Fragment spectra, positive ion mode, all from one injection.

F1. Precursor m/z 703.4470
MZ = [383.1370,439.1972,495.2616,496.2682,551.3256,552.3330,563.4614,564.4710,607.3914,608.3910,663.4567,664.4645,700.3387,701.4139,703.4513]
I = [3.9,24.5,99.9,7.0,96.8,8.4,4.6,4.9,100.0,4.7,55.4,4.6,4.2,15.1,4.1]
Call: Tentative composition C42H65NaO5P+. Retention 8.5 min.

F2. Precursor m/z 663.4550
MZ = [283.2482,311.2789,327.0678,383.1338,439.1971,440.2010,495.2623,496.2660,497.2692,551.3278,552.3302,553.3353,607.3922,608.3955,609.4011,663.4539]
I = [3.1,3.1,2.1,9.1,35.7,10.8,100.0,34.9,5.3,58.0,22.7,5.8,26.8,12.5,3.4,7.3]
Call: Losses from the precursor: C4H8 to 607.3922. Composition C42H64O4P+; not identified further. A better scan would help confirm this. Retention 8.4 min.

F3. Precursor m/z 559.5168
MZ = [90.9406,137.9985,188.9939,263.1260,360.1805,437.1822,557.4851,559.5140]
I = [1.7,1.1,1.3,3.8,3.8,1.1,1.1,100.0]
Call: Likely inorganic or metal-containing ion. A better scan would help confirm this. Retention 8.6 min.

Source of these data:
Source: Staphylococcus sp.
Acquired on: impact HD
Sample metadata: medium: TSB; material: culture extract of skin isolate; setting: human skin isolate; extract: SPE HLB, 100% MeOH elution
Title: Human Skin Microbiome Isolates
MassIVE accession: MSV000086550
